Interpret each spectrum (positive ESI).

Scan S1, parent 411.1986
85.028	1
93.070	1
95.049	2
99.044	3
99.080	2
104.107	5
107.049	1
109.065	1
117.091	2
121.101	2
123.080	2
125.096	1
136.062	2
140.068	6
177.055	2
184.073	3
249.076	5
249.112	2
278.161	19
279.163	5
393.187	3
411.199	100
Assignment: Ion formula C19H32NaO8+; adduct and structure open. Another ion of the same compound would help confirm this. tR 1.9 min.

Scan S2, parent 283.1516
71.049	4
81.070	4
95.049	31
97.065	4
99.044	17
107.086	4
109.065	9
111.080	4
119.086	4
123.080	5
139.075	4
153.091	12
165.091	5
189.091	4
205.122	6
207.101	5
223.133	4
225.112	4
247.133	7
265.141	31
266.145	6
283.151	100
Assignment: Mass differences fit H2O to 265.141. Fragments with one fitting formula: 119.086 C9H11+, 107.086 C8H11+, 81.070 C6H9+, 71.049 C4H7O+. Formula: undetermined. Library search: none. tR 2.0 min.

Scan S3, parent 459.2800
73.029	11	C3H5O2+
85.028	7	C4H5O2+
87.044	8	C4H7O2+
89.060	100	C4H9O2+ from *CCOCCO
99.044	76	C5H7O2+
117.055	12	C5H9O3+
133.086	53	C6H13O3+ from *CCOCCOCCO
140.068	9
145.050	7	C6H9O4+
161.081	6	C7H13O4+
177.112	11	C8H17O4+ from *CCOCCOCCOCCO
225.109	8
231.054	8
246.134	28
Assignment: Likely decaethylene glycol, OCCOCCOCCOCCOCCOCCOCCOCCOCCOCCO (C20H42O11, [M+H]+). Likely class: Organooxygen compounds. tR 2.0 min.
Chance of each structure for C20H42O11 [M+H]+: decaethylene glycol, OCCOCCOCCOCCOCCOCCOCCOCCOCCOCCO, p=0.73; none of these, p=0.27

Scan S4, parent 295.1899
69.034	11	C4H5O+
71.049	15	C4H7O+
81.070	11	C6H9+
93.070	12	C7H9+
95.086	17	C7H11+
97.065	12	C6H9O+
121.101	15
123.081	10
125.060	37	C7H9O2+
127.112	27	C8H15O+
155.107	12	C9H15O2+
163.112	16	C11H15O+
181.122	14	C11H17O2+
191.107	19	C12H15O2+
209.117	100	C12H17O3+ (C5H10O lost)
210.121	15
211.076	27
235.075	15
237.091	18
253.086	21
277.121	20
277.178	11
Assignment: C17H27O4+; most likely C17H26O4 as [M+H]+. No structure assigned. tR 2.0 min.

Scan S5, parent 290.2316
71.049	18	C4H7O+
85.065	16	C5H9O+
95.086	15	C7H11+
99.044	30	C5H7O2+
109.101	17	C8H13+
123.080	39
125.096	16
127.112	28	C8H15O+
133.101	23	C10H13+
135.080	18	C9H11O+
141.091	24	C8H13O2+
149.096	16	C10H13O+
151.112	21	C10H15O+
153.091	15	C9H13O2+
169.086	15
191.143	21	C13H19O+ (C2H13NO3 lost)
195.102	19
209.154	100	C13H21O2+ (C2H11NO2 lost)
210.157	17
227.164	30	C13H23O3+ (C2H9NO lost)
237.112	22
255.122	29
Assignment: C15H32NO4+; most likely C15H28O4 as [M+NH4]+. No structure assigned. tR 2.0 min.

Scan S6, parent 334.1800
81.070	6	C6H9+
99.044	4	C5H7O2+
120.058	100	C5H11ClN+
121.061	5
123.117	15	C9H15+
125.096	4
334.177	11	C16H29ClNO4+ (precursor)
Assignment: Ion formula probably C16H29ClNO4+. This scan alone may not settle the call. tR 2.0 min.

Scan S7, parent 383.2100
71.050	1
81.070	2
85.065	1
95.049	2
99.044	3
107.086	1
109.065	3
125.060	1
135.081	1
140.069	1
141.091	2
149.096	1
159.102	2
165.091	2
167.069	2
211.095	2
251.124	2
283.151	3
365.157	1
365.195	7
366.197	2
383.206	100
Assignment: Fragments with one fitting formula: 159.102 C8H15O3+, 149.096 C10H13O+, 141.091 C8H13O2+, 135.081 C9H11O+, 125.060 C7H9O2+, 107.086 C8H11+, 99.044 C5H7O2+, 95.049 C6H7O+, 85.065 C5H9O+, 81.070 C6H9+, 71.050 C4H7O+. Formula: undetermined. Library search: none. tR 2.0 min.

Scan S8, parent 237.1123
81.070	29	C6H9+
95.049	52	C6H7O+
95.085	31	C7H11+
99.044	60	C5H7O2+
107.086	35	C8H11+
109.065	49	C7H9O+
121.065	29	C8H9O+
131.085	34	C10H11+
133.101	66	C10H13+
145.101	32	C11H13+ (C2H4O4 lost)
149.096	36	C10H13O+ (C3H4O3 lost)
151.112	41	C10H15O+ (C3H2O3 lost)
159.080	28	C11H11O+ (C2H6O3 lost)
173.096	30	C12H13O+ (CH2O2 + H2O lost)
173.133	36
177.091	45	C11H13O2+ (C2H4O2 lost)
191.107	28	C12H15O2+ (CH2O2 lost)
191.143	81
219.102	100	C13H15O3+ (H2O lost)
219.137	32
220.133	29
237.112	95	C13H17O4+ (precursor)
Assignment: C13H17O4+; most likely C13H16O4 as [M+H]+. No structure assigned. tR 2.0 min.

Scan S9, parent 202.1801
107.086	8	C8H11+ (C3H13NO2 lost)
109.065	8	C7H9O+ (C4H15NO lost)
119.086	4
137.060	13
137.096	4
143.107	100	C8H15O2+ from *CCOC(=O)CCCCC
144.110	10
149.096	9
167.107	25
202.180	14	C11H24NO2+ (precursor)
Assignment: Likely Hexanoylcholine, CCCCCC(=O)OCC[N+](C)(C)C (C11H24NO2, [M]+). Likely class: Organonitrogen compounds. tR 2.0 min.
Chance of each structure for C11H24NO2 [M]+: Hexanoylcholine, CCCCCC(=O)OCC[N+](C)(C)C, p=0.71; none of these, p=0.29

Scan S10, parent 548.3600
87.044	12	C4H7O2+
89.060	100	C4H9O2+
103.039	8	C4H7O3+
133.086	76	C6H13O3+
137.060	10	C8H9O2+
177.113	24	C8H17O4+
181.050	29	C9H9O4+
447.346	7
Assignment: C24H54NO12+; most likely C24H50O12 as [M+NH4]+. No structure assigned. Likely class: Organooxygen compounds. tR 2.0 min.

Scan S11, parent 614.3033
85.028	13	C4H5O2+
107.049	10	C7H7O+
121.065	22	C8H9O+
151.039	14	C8H7O3+
167.070	100	C9H11O3+
181.050	93	C9H9O4+
187.075	9	C12H11O2+
193.123	11	C12H17O2+
211.133	11	C12H19O3+
217.123	45	C14H17O2+
221.081	9	C12H13O4+
233.081	37	C13H13O4+
235.097	17	C13H15O4+
235.133	59	C14H19O3+
251.091	12	C13H15O5+
253.143	67	C14H21O4+
254.146	10
263.091	9	C14H15O5+
271.154	13	C14H23O5+
289.164	15	C14H25O6+
417.155	40
418.158	11
Assignment: [M+NH4]+ of C26H44O15; a weak lead is CC(CC=CCC(C)C(CC(=O)O)OC1OC(COC2OC(C)C(O)C(O)C2O)C(O)C(O)C1O)C(O)CC(=O)O or something close to it. tR 2.0 min.
Chance of each structure for C26H44O15 [M+NH4]+: CC(CC=CCC(C)C(CC(=O)O)OC1OC(COC2OC(C)C(O)C(O)C2O)C(O)C(O)C1O)C(O)CC(=O)O, p=0.12; none of these, p=0.88

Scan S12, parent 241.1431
71.049	13	C4H7O+
99.044	100	C5H7O2+
100.047	6
107.086	31	C8H11+
125.096	36
143.107	6	C8H15O2+ (C5H6O2 lost)
Assignment: C13H21O4+; most likely C13H20O4 as [M+H]+. No structure assigned. tR 2.0 min.
Chance of each structure for C13H20O4 [M+H]+: 6,6-dimethylundecane-2,5,7,10-tetrone, CC(=O)CCC(=O)C(C)(C)C(=O)CCC(C)=O (in silico), p=0.13; tridecane-2,5,9,12-tetrone, CC(=O)CCC(=O)CCCC(=O)CCC(C)=O, p=0.08; CC12CCC3(OO1)C(C)(C)CCC(=O)C3(C)O2, p=0.03; none of these, p=0.76

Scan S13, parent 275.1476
67.055	9	C5H7+
71.049	10	C4H7O+
81.070	5	C6H9+
95.049	7	C6H7O+
95.086	6	C7H11+
99.044	100	C5H7O2+
107.086	32	C8H11+
109.101	26	C8H13+
119.086	6	C9H11+
125.096	82
135.080	5	C9H11O+
137.096	5	C9H13O+
141.055	8	C7H9O3+
143.107	25	C8H15O2+
153.091	5	C9H13O2+
155.107	12	C9H15O2+
173.117	28	C9H17O3+
181.086	14	C10H13O3+ (C3H10O3 lost)
199.096	8	C10H15O4+ (C3H8O2 lost)
239.128	8	C13H19O4+ (2 H2O lost)
241.143	24
275.148	13	C13H23O6+ (precursor)
Assignment: C13H23O6+; most likely C13H22O6 as [M+H]+. No structure assigned. tR 2.0 min.

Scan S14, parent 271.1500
81.070	42	C6H9+
95.049	41	C6H7O+
95.086	46	C7H11+
97.065	100	C6H9O+
99.044	82	C5H7O2+
107.086	43	C8H11+
109.065	50	C7H9O+
123.080	63
127.075	48	C7H11O2+
133.101	45	C10H13+
135.080	61	C9H11O+
141.091	49	C8H13O2+
149.096	48	C10H13O+
165.070	66
183.080	54
193.122	65	C12H17O2+ (H7NaO3 lost)
211.076	63
219.102	56
235.132	56
237.112	48
253.143	42
271.151	44	C12H24NaO5+ (precursor)
Assignment: Ion formula probably C12H24NaO5+. Possibly formed in the source. tR 2.0 min.

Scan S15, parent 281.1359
71.049	5	C4H7O+
81.070	2	C6H9+
95.049	3	C6H7O+
99.044	23	C5H7O2+
107.086	3	C8H11+
109.065	4	C7H9O+
123.081	2
125.060	2	C7H9O2+
127.112	4	C8H15O+
135.080	3	C9H11O+
139.037	16	C5H8NaO3+
155.107	2	C9H15O2+
163.076	3	C10H11O2+
165.089	18	C8H14NaO2+
177.091	3	C11H13O2+
181.050	2
195.102	2	C11H15O3+ (C2H7NaO2 lost)
203.107	2	C13H15O2+ (H7NaO3 lost)
221.118	2	C13H17O3+ (H5NaO2 lost)
245.117	3
263.127	5
281.136	100	C13H22NaO5+ (precursor)
Assignment: C13H22NaO5+; most likely C13H22O5 as [M+Na]+. No structure assigned. tR 2.0 min.

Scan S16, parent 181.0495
65.039	9	C5H5+
67.055	5	C5H7+
79.054	4	C6H7+
82.041	3
85.028	7	C4H5O2+ (C5H4O2 lost)
93.070	6	C7H9+ (C2O4 lost)
95.049	5	C6H7O+ (C3H2O3 lost)
97.065	5	C6H9O+ (C3O3 lost)
99.044	3	C5H7O2+ (C4H2O2 lost)
107.086	6
110.036	5	C6H6O2+•
111.044	4	C6H7O2+ (C3H2O2 lost)
121.065	3
121.101	11
125.060	5	C7H9O2+ (C2O2 lost)
135.080	8
142.026	3	C6H6O4+•
153.055	3	C8H9O3+ (CO lost)
163.075	5
163.112	3
171.065	20
181.050	100	C9H9O4+ (precursor)
Assignment: [M+H-H2O]+ of C9H10O5; best candidate, uncertain: Syringic acid, COc1cc(C(=O)O)cc(OC)c1O. tR 2.0 min.
Chance of each structure for C9H10O5 [M+H-H2O]+: Syringic acid, COc1cc(C(=O)O)cc(OC)c1O, p=0.56; 3-Hydroxy-4,5-dimethoxybenzoic acid, COc1cc(C(=O)O)cc(O)c1OC, p=0.05; none of these, p=0.39

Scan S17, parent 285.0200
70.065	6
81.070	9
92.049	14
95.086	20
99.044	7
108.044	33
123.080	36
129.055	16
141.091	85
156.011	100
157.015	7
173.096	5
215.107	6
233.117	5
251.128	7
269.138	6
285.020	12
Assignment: [M+H]+ of C10H9ClN4O2S; a weak lead is Sulfachloropyridazine, Nc1ccc(S(=O)(=O)Nc2ccc(Cl)nn2)cc1 or something close to it. tR 2.1 min.

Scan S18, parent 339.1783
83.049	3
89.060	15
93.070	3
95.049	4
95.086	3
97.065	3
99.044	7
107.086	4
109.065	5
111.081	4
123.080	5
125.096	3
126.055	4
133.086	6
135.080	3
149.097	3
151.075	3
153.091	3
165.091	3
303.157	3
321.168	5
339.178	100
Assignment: Mass differences fit H2O to 321.168, 2 H2O to 303.157. Fragments with one fitting formula: 149.097 C10H13O+, 126.055 C6H8NO2+, 111.081 C7H11O+, 107.086 C8H11+, 97.065 C6H9O+, 95.086 C7H11+, 93.070 C7H9+, 89.060 C4H9O2+, 83.049 C5H7O+. Possible markers: 89.060 (polyethylene glycol unit). Formula: undetermined. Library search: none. tR 2.1 min.

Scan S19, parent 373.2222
69.070	7	C5H9+
81.070	7	C6H9+
83.049	6	C5H7O+
85.029	6	C4H5O2+
95.086	17	C7H11+
107.086	10	C8H11+
109.101	74	C8H13+
110.105	6
119.086	40	C9H11+
121.101	11
123.080	10
133.101	16	C10H13+
135.117	100	C10H15+
136.120	11
137.096	11	C9H13O+
149.133	6	C11H17+
151.148	8	C11H19+
175.148	54	C13H19+
176.151	8
193.159	64	C13H21O+
194.162	9
211.169	43	C13H23O2+
Assignment: C19H33O7+; most likely C19H32O7 as [M+H]+. No structure assigned. Likely class: Fatty Acyls. tR 2.1 min.
Chance of each structure for C19H32O7 [M+H]+: CC1=CC(=O)CC(C)(C)C1CCC(C)OC1OC(CO)C(O)C(O)C1O, p=0.12; none of these, p=0.88

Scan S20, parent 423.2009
107.049	5	C7H7O+
131.049	6	C9H7O+
133.065	4	C9H9O+
161.060	8	C10H9O2+
163.076	18	C10H11O2+
167.070	100	C9H11O3+
168.074	9
181.086	6	C10H13O3+
193.086	21	C11H13O3+
Assignment: [M+H]+ of C22H30O8; best candidate, uncertain: 5,5'-Dimethoxysecoisolariciresinol, COc1cc(CC(CO)C(CO)Cc2cc(OC)c(O)c(OC)c2)cc(OC)c1O. Likely class: Dibenzylbutane lignans. tR 2.1 min.
Chance of each structure for C22H30O8 [M+H]+: 5,5'-Dimethoxysecoisolariciresinol, COc1cc(CC(CO)C(CO)Cc2cc(OC)c(O)c(OC)c2)cc(OC)c1O, p=0.56; COc1cc(CC(O)C(O)CC(O)CCc2cc(OC)c(O)c(OC)c2)ccc1O, p=0.04; none of these, p=0.40

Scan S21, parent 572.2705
131.049	4	C9H7O+
151.076	4	C9H11O2+
161.060	6	C10H9O2+
163.076	19	C10H11O2+
167.070	100	C9H11O3+
168.074	9
179.070	4	C10H11O3+
181.086	10	C10H13O3+
193.086	24	C11H13O3+
233.117	4	C14H17O3+
355.154	10
387.181	6
405.191	13	C22H29O7+
Assignment: [M+NH4]+ of C27H38O12; a weak lead is Ssioriside, COc1cc(CC(CO)C(COC2OCC(O)C(O)C2O)Cc2cc(OC)c(O)c(OC)c2)cc(OC)c1O or something close to it. Likely class: Lignan glycosides. tR 2.2 min.
Chance of each structure for C27H38O12 [M+NH4]+: Ssioriside, COc1cc(CC(CO)C(COC2OCC(O)C(O)C2O)Cc2cc(OC)c(O)c(OC)c2)cc(OC)c1O, p=0.69; none of these, p=0.31

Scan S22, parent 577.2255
123.044	9	C7H7O2+
125.060	5	C7H9O2+
151.039	93	C8H7O3+
152.043	7
163.039	4	C9H7O3+
169.050	10	C8H9O4+
181.050	10	C9H9O4+
242.023	7
243.084	4	C9H16NaO6+
245.138	6	C12H21O5+
247.132	5	C15H19O3+
259.047	11
260.046	9
261.042	6
267.157	7	C13H24NaO4+
275.127	4
286.049	15
293.138	7	C16H21O5+
304.060	11	C15H12O7+•
315.073	7	C13H15O9+
316.061	41
577.227	100	C27H38NaO12+ (precursor)
Assignment: C27H38NaO12+; most likely C27H38O12 as [M+Na]+. No structure assigned. This scan alone may not settle the call. tR 2.2 min.
Chance of each structure for C27H38O12 [M+Na]+: Ssioriside, COc1cc(CC(CO)C(COC2OCC(O)C(O)C2O)Cc2cc(OC)c(O)c(OC)c2)cc(OC)c1O, p=0.34; none of these, p=0.66

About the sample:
Source: Homo sapiens
Acquired on: Q Exactive
Time: day 7
Material: oral cavity swab
Method: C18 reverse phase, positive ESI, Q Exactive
Extract: ethanol-water (9:1)
